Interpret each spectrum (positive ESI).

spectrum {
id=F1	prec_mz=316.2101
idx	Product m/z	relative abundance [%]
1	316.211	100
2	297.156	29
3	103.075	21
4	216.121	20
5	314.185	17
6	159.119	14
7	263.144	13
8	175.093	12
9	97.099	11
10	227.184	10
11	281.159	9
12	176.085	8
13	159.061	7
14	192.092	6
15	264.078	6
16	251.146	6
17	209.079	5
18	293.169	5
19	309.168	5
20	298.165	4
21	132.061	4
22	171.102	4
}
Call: Best ion formula, uncertain: C16H30NO5+. A better scan would help confirm this. RT = 2.0 min

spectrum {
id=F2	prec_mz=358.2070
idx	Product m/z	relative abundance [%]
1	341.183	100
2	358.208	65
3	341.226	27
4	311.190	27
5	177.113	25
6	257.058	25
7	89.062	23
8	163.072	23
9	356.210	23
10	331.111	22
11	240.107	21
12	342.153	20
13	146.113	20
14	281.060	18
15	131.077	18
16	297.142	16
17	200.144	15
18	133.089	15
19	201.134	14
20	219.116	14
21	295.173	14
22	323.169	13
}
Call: Composition C15H28N5O5+; not identified further. A better scan would help confirm this. RT = 2.2 min

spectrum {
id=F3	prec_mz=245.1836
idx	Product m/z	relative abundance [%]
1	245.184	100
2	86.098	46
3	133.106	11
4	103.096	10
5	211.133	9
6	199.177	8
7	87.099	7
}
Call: Best ion formula, uncertain: C12H25N2O3+. A better scan would help confirm this. RT = 2.2 min

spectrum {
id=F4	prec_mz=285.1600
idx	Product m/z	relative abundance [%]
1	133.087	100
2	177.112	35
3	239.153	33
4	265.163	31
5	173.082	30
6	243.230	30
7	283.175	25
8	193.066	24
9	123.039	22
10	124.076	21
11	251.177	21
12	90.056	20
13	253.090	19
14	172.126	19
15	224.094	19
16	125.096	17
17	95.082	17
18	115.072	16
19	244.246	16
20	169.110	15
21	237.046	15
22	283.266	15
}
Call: Best ion formula, uncertain: C17H21N2O2+. RT = 2.9 min

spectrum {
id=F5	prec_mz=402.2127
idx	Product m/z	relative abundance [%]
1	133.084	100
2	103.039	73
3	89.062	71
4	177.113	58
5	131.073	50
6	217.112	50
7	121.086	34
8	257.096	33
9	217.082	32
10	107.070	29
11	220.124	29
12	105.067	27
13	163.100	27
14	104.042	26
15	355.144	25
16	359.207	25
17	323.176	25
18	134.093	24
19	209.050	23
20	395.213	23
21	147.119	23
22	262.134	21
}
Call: Neutral losses: HNCO to 359.207. Small ions: 121.086 C5H13O3+, 107.070 C4H11O3+, 103.039 C4H7O3+. RT = 3.2 min

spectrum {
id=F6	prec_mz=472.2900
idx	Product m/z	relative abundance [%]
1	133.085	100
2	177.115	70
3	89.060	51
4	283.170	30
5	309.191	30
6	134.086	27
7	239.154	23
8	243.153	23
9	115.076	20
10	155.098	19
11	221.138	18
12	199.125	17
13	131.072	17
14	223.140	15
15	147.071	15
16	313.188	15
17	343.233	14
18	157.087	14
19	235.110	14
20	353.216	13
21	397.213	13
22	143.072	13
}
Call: Small ions: 115.076 C6H11O2+, 89.060 C4H9O2+. Possible markers: 89.060 (polyethylene glycol unit). RT = 3.4 min

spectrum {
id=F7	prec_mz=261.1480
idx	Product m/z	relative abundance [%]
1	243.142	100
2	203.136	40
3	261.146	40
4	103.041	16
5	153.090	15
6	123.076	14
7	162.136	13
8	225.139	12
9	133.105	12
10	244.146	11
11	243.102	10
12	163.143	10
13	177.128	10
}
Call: Best ion formula, uncertain: C16H21O3+. Much of the strong signal is not assigned to this ion. RT = 3.9 min

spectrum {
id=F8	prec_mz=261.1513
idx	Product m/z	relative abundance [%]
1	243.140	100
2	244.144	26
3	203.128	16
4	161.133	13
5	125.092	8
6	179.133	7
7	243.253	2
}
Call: Neutral losses: H2O to 243.140. Tentative formulas, best first: C13H25O3S+, score 0.30. RT = 3.9 min

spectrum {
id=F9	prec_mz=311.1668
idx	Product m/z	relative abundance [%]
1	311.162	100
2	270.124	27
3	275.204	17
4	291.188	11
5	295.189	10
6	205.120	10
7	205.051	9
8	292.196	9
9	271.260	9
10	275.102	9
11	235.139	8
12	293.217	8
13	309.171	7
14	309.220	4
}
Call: Best ion formula, uncertain: C15H28NaO3S+. This ion alone may not settle the call. RT = 4.5 min

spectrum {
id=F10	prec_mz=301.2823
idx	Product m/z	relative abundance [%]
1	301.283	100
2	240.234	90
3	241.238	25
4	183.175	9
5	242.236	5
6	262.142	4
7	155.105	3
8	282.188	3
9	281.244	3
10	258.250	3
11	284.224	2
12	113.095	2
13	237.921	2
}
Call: Best ion formula, uncertain: C17H37N2O2+. A better scan would help confirm this. RT = 4.9 min

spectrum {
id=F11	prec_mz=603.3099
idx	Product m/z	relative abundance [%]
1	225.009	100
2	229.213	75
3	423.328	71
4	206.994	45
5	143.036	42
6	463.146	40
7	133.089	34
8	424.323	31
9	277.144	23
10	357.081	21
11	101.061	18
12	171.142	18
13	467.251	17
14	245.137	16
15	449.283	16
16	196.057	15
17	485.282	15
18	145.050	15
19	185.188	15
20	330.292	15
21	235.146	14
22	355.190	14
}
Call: Small ions: 101.061 C5H9O2+. RT = 5.2 min

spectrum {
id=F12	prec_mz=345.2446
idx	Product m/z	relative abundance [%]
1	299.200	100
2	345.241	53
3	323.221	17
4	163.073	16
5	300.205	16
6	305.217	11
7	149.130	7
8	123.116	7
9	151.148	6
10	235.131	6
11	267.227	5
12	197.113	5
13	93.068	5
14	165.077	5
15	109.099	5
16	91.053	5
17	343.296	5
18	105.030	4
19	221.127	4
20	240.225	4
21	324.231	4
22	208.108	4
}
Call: Small ions: 151.148 C11H19+. Tentative formulas, best first: C22H33O3+, score 0.16. RT = 6.2 min

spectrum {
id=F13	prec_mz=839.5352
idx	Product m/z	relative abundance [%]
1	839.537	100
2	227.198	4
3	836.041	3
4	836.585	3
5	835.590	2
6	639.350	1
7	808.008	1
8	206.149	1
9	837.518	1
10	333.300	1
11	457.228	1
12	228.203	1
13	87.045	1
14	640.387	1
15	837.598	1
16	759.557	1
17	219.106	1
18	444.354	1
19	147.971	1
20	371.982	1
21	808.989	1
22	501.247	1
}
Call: Best ion formula, uncertain: C40H80NaO16+. This ion alone may not settle the call. RT = 6.3 min

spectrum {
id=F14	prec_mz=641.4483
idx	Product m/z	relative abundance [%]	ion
1	227.200	100	C14H27O2+
2	641.451	19	C32H65O12+ precursor
3	228.203	18
4	301.217	9	C20H29O2+
5	281.244	8
6	133.087	4
7	337.232	3
8	177.111	3
9	302.220	2
10	285.240	2
11	221.134	2
12	89.058	2
}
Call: [M+H]+ of C32H64O12; probably CCCCCCCCCCCC(=O)OCCOCCOCCOCCOCCOCCOCCOCCOCCOCCO or a near isomer. Estimated probability 0.75. RT = 6.3 min.
Possible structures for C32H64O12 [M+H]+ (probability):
CCCCCCCCCCCC(=O)OCCOCCOCCOCCOCCOCCOCCOCCOCCOCCO, p=0.75
none of these, p=0.25

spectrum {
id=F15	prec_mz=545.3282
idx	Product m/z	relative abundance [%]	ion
1	545.331	100	C26H50NaO10+ precursor
2	363.164	6
3	487.322	6
4	305.159	3
5	319.128	1
6	301.120	1
7	137.092	1	C7H14NaO+
8	363.129	1
9	317.288	1
10	121.101	1	C9H13+
11	507.347	1
12	530.344	1
13	105.042	1
14	169.082	1	C7H14NaO3+
15	275.170	1
16	488.324	1
17	273.186	1	C18H25O2+
18	229.206	1
19	345.147	1
20	527.422	1
21	267.220	1
22	297.242	1	C18H33O3+
}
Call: [M+Na]+ of C26H50O10; probably polysorbate 20, CCCCCCCCCCCC(=O)OCCOCC(OCCO)C1OCC(OCCO)C1OCCO or a near isomer. Estimated probability 0.71. RT = 6.4 min.
Possible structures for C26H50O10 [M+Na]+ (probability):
polysorbate 20, CCCCCCCCCCCC(=O)OCCOCC(OCCO)C1OCC(OCCO)C1OCCO, p=0.71
none of these, p=0.29

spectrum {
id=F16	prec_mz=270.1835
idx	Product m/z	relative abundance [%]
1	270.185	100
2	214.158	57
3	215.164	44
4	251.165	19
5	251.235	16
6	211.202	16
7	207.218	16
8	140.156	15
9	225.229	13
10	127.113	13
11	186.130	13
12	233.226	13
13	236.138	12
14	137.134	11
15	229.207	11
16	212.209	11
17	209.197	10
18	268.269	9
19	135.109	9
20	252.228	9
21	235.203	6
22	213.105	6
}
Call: Best ion formula, uncertain: C18H24NO+. A better scan would help confirm this. RT = 6.4 min

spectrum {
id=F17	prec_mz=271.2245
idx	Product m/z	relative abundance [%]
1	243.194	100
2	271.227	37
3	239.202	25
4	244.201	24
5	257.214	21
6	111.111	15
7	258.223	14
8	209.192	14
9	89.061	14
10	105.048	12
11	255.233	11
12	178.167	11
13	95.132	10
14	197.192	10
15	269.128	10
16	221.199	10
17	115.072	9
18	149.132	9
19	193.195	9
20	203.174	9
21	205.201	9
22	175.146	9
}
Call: Best ion formula, uncertain: C16H31O3+. A better scan would help confirm this. RT = 6.6 min

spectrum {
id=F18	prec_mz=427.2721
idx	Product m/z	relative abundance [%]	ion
1	347.317	100	C20H43O4+
2	151.097	44	C6H15O4+
3	348.321	22
4	324.324	13
5	133.086	10	C6H13O3+
6	325.327	6
7	285.279	5	C18H37O2+
8	89.060	4	C4H9O2+
9	197.229	4
10	152.101	4
11	231.054	4
12	141.166	3
13	241.251	3
14	408.333	2
15	326.335	2
16	369.126	2
}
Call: [M+H]+ of C20H42O7S; a weak lead is 2-[2-(2-tetradecoxyethoxy)ethoxy]ethyl hydrogen sulfate, CCCCCCCCCCCCCCOCCOCCOCCOS(=O)(=O)O or something close to it. Class: Organic sulfuric acids and derivatives. Estimated probability 0.62. RT = 6.7 min.
Possible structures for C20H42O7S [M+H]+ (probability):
2-[2-(2-tetradecoxyethoxy)ethoxy]ethyl hydrogen sulfate, CCCCCCCCCCCCCCOCCOCCOCCOS(=O)(=O)O, p=0.62
none of these, p=0.38

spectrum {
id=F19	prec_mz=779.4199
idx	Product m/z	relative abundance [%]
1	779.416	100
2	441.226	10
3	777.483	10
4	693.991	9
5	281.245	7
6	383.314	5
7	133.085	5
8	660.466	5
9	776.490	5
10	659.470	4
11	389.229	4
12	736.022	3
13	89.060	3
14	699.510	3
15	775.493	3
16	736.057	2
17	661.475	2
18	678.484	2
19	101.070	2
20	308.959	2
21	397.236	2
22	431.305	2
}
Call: Small ions: 101.070 C4H9N2O+, 89.060 C4H9O2+. Possible markers: 89.060 (polyethylene glycol unit). RT = 7.1 min

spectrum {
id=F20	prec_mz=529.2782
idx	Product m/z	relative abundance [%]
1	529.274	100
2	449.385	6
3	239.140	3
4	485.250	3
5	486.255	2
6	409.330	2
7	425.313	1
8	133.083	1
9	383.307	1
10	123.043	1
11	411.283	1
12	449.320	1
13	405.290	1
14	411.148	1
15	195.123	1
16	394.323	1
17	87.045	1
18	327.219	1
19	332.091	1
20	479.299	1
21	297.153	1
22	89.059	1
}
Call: Neutral losses: SO3 to 449.320. Small ions: 89.059 C4H9O2+, 87.045 C4H7O2+. RT = 7.2 min

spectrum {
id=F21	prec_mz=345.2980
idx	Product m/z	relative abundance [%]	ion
1	327.287	100	C20H39O3+
2	253.250	92	C17H33O+
3	235.239	32
4	95.086	29	C7H11+
5	271.262	21	C17H35O2+
6	254.252	20
7	109.103	19
8	151.100	18
9	97.101	18	C7H13+
10	328.295	18
11	111.119	16
12	123.119	13
13	96.088	13
14	151.146	13
15	83.086	13	C6H11+
16	139.151	11
17	81.070	11	C6H9+
18	137.136	10
19	165.163	9	C12H21+
20	125.133	7	C9H17+
21	329.289	6
22	179.185	6
}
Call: A weak lead: MG 17:0, C20H40O4, [M+H]+. Estimated probability 0.57. RT = 7.4 min

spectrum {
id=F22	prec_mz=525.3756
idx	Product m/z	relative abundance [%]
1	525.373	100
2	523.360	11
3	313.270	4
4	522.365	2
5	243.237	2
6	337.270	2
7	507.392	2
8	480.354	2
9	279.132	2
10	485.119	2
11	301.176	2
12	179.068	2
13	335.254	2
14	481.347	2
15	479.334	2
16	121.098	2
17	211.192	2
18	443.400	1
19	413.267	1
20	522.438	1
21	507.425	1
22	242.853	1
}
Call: Neutral losses: CH3NO to 480.354, C2H6O to 479.334. RT = 7.8 min

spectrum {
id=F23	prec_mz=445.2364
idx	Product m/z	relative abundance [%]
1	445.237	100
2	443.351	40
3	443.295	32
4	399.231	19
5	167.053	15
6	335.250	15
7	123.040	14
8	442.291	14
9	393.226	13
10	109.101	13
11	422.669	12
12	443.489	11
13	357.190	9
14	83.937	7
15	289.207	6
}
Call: Neutral losses: CH2O2 to 399.231. Small ions: 109.101 C8H13+. RT = 8.9 min

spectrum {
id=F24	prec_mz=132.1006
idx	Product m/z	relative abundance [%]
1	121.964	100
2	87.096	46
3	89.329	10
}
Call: Best ion formula, uncertain: C6H14NO2+. A better scan would help confirm this. Much of the strong signal is not assigned to this ion. RT = 9.3 min

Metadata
Organism: Homo sapiens
Instrument: maXis
Preparation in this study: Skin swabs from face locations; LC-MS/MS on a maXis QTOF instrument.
Run details: material: facial skin swab; time: day 14, 4 hours after use; treatment: Colgate facial cleanser
Study: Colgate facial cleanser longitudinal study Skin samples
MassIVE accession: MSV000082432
